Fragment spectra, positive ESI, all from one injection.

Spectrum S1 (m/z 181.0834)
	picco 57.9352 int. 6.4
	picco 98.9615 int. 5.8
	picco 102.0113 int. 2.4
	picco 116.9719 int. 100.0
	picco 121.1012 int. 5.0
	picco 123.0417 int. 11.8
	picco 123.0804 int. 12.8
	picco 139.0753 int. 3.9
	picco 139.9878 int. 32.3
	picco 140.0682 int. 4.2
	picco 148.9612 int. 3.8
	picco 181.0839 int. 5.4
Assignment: Tentative composition C8H14NaO3+. Possibly formed in the source. Much of the strong signal is not assigned to this ion. Retention 8.6 min.

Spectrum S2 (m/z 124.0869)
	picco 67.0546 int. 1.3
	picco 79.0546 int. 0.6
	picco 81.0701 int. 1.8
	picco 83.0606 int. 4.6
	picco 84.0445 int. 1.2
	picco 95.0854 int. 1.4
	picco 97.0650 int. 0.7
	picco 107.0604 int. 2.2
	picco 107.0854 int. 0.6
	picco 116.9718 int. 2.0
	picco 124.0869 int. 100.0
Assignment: Composition C6H10N3+; not identified further. Retention 8.7 min.

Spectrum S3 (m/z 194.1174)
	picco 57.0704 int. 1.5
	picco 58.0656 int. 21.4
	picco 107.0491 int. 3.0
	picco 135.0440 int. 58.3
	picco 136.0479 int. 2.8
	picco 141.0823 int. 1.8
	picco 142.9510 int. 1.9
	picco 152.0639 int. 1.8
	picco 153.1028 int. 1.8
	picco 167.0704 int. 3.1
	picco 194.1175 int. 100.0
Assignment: Tentatively (4-carboxyphenyl)methyl-trimethylazanium, C[N+](C)(C)Cc1ccc(C(=O)O)cc1 (C11H16NO2, [M]+). Retention 8.7 min.
Structure candidates for C11H16NO2 [M]+, most likely first: (4-carboxyphenyl)methyl-trimethylazanium, C[N+](C)(C)Cc1ccc(C(=O)O)cc1: 57%; (3-carboxyphenyl)methyl-trimethylazanium, C[N+](C)(C)Cc1cccc(C(=O)O)c1: 6%; not listed: 37%
Annotated peaks: 194.1175 precursor; 135.0440 C8H7O2+ (loss of C3H9N); 107.0491 C7H7O+ (loss of C4H9NO); 58.0656 C3H8N+

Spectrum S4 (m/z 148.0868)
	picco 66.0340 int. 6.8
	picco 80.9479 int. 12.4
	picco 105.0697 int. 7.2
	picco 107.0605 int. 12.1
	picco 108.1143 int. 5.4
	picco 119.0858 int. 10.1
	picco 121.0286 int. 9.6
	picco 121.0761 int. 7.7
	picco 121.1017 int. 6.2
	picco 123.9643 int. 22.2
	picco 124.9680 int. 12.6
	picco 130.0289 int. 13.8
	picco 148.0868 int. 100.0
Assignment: Tentative composition C8H10N3+. Retention 8.7 min.

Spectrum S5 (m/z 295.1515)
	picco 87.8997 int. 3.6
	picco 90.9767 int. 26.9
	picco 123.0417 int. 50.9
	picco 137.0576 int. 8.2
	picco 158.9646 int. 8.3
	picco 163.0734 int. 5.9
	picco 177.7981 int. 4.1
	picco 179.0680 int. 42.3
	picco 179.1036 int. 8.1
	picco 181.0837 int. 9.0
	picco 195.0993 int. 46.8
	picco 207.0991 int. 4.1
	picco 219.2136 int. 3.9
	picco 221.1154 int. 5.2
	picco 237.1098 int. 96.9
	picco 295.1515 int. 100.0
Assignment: Tentative composition C14H24NaO5+. Retention 8.7 min.
Annotated peaks: 295.1515 precursor; 237.1098 C11H18NaO4+ (loss of C3H6O); 221.1154 C11H18NaO3+ (loss of C3H6O2); 207.0991 C10H16NaO3+ (loss of C4H8O2); 195.0993 C9H16NaO3+; 181.0837 C8H14NaO3+; 179.1036 C9H16NaO2+; 179.0680 C8H12NaO3+; 163.0734 C8H12NaO2+; 137.0576 C6H10NaO2+; 123.0417 C5H8NaO2+

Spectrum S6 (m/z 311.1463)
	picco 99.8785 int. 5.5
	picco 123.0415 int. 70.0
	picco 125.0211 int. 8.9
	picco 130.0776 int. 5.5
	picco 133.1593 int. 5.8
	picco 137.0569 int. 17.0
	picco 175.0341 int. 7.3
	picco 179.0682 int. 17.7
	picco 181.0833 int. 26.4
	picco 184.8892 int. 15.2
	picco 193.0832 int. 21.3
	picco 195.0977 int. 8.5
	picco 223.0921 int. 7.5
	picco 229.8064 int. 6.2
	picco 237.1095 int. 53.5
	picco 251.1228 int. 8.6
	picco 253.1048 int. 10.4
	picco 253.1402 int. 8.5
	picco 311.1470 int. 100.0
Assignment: Ion C14H24NaO6+, likely [M+Na]+ of C14H24O6; structure open. Retention 8.7 min.
Annotated peaks: 311.1470 precursor; 253.1402 C12H22NaO4+ (loss of C2H2O2); 253.1048 C11H18NaO5+ (loss of C3H6O); 237.1095 C11H18NaO4+ (loss of C3H6O2); 193.0832 C9H14NaO3+; 181.0833 C8H14NaO3+; 179.0682 C8H12NaO3+; 137.0569 C6H10NaO2+; 125.0211 C4H6NaO3+; 123.0415 C5H8NaO2+

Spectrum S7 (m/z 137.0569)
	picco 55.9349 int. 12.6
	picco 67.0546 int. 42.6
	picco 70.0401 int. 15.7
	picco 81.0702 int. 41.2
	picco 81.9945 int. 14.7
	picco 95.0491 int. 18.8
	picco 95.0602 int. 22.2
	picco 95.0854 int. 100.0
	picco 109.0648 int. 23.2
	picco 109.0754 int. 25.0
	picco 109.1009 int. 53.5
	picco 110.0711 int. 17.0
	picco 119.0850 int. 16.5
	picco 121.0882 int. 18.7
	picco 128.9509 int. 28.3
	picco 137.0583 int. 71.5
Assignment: Tentative composition C6H10NaO2+. Possibly formed in the source. Retention 8.8 min.

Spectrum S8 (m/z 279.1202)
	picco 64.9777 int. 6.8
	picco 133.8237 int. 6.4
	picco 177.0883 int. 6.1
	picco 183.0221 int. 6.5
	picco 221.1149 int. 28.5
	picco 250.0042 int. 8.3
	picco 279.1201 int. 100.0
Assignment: Tentative composition C13H20NaO5+. A better scan would help confirm this. Retention 8.9 min.
Annotated peaks: 279.1201 precursor; 221.1149 C11H18NaO3+ (loss of C2H2O2); 177.0883 C9H14NaO2+

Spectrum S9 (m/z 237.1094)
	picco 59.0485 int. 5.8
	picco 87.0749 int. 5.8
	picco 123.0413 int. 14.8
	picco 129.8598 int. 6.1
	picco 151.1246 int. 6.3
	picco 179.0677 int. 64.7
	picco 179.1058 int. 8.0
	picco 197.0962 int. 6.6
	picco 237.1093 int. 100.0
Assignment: Tentative composition C11H18NaO4+. Retention 8.9 min.
Annotated peaks: 237.1093 precursor; 179.1058 C11H15O2+ (loss of H3NaO2); 179.0677 C8H12NaO3+ (loss of C3H6O); 123.0413 C5H8NaO2+; 59.0485 C3H7O+

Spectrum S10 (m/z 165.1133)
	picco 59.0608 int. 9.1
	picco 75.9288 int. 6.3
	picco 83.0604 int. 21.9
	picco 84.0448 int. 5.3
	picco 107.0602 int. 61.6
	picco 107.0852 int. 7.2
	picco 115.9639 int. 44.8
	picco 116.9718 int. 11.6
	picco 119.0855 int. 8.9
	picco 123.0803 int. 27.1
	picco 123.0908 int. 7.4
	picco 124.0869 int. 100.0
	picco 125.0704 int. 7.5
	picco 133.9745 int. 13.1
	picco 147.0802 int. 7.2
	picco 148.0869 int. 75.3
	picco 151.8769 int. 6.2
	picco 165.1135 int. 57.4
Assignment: Tentative composition C8H13N4+. Retention 8.9 min.
Annotated peaks: 165.1135 precursor; 148.0869 C8H10N3+ (loss of NH3); 124.0869 C6H10N3+ (loss of C2H3N); 123.0908 C7H11N2+ (loss of CH2N2); 107.0602 C6H7N2+ (loss of C2H6N2); 83.0604 C4H7N2+ (loss of C4H6N2); 59.0608 C2H7N2+

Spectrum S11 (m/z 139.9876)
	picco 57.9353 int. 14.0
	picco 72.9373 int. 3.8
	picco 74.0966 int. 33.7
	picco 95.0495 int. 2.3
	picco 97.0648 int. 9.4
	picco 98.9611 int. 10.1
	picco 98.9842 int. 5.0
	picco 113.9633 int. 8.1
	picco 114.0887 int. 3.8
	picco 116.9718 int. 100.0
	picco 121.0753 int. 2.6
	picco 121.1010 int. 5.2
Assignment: Likely inorganic or metal-containing ion. Retention 9.0 min.

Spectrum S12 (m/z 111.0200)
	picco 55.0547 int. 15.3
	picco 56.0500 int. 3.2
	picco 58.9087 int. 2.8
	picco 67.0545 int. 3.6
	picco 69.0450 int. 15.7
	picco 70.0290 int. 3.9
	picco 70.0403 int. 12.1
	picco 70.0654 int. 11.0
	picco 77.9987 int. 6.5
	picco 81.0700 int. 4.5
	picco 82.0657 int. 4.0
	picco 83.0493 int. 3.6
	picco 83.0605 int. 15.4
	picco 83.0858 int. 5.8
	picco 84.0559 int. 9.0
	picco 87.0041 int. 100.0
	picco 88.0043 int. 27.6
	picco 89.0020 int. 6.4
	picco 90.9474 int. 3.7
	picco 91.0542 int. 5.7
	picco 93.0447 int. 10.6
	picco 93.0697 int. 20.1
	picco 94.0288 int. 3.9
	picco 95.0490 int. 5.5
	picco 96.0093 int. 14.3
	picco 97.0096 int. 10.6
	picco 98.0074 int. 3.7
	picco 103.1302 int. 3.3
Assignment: Formula: undetermined. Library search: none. Retention 9.0 min.

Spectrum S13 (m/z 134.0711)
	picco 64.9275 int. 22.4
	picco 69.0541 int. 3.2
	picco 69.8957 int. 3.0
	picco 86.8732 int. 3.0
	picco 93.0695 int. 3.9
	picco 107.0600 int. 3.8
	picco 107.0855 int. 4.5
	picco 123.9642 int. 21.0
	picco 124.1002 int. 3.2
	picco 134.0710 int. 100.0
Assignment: Composition C7H8N3+; not identified further. Retention 9.1 min.

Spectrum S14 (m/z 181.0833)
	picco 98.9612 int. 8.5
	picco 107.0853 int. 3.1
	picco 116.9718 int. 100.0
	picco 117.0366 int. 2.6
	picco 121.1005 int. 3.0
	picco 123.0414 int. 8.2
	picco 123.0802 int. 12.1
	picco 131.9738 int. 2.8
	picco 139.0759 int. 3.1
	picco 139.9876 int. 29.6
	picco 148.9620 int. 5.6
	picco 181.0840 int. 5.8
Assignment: Tentative composition C8H14NaO3+. Possibly formed in the source. Much of the strong signal is not assigned to this ion. Retention 9.1 min.

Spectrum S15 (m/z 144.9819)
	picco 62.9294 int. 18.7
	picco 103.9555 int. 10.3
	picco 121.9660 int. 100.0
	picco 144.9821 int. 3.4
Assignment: Likely inorganic or metal-containing ion. Retention 9.2 min.

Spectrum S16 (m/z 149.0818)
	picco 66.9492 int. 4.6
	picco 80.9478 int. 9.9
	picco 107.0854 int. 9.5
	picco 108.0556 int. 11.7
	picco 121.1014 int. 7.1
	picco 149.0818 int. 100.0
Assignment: Tentative composition C7H9N4+. Retention 9.2 min.

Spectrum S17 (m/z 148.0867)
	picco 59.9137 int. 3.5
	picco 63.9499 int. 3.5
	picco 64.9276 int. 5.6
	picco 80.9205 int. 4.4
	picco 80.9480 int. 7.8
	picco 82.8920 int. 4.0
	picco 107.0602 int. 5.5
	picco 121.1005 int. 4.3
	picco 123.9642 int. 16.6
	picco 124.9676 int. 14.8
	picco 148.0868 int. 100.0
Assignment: Tentative composition C8H10N3+. Retention 9.2 min.

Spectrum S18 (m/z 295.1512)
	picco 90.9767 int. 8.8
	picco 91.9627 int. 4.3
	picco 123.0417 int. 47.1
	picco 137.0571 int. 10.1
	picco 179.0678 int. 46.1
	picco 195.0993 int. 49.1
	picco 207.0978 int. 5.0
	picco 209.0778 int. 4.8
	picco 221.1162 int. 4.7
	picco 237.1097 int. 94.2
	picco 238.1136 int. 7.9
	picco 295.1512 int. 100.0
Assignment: Ion C14H24NaO5+, likely [M+Na]+ of C14H24O5; structure open. Retention 9.2 min.
Structure candidates for C14H24O5 [M+Na]+, most likely first: CC(CC1COC(C)(C)O1)C1OC(C)(C)OC1C=O: 10%; CC=CC1OC(C)(C)OC1C(O)C1COC(C)(C)O1: 5%; not listed: 85%
Annotated peaks: 295.1512 precursor; 237.1097 C11H18NaO4+ (loss of C3H6O); 221.1162 C13H17O3+ (loss of CH7NaO2); 209.0778 C9H14NaO4+ (loss of C5H10O); 195.0993 C9H16NaO3+; 179.0678 C8H12NaO3+; 137.0571 C6H10NaO2+; 123.0417 C5H8NaO2+

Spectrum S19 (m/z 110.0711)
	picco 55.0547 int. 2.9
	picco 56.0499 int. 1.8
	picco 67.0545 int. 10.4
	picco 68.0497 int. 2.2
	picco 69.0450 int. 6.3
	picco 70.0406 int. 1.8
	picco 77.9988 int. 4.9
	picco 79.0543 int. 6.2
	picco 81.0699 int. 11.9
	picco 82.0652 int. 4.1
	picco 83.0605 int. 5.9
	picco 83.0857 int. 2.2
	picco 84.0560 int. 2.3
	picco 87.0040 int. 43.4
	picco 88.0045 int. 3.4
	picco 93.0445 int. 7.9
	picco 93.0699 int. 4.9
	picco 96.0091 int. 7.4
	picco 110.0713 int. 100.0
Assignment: Ion C5H8N3+, likely [M+H]+ of C5H7N3; structure open. Retention 9.3 min.

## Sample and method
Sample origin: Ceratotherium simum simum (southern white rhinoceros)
Acquired on: Q Exactive
Run details: method: C18 reverse phase, positive ESI, Q Exactive; setting: zoo; sex: female; extract: methanol-water (1:1); latitude and longitude as deposited: 32.88 N, 117.23 W; health: healthy; material: feces
Study: SD Zoo - Rhino fecal samples 2019
Keywords: Rhino, fecal
Accession: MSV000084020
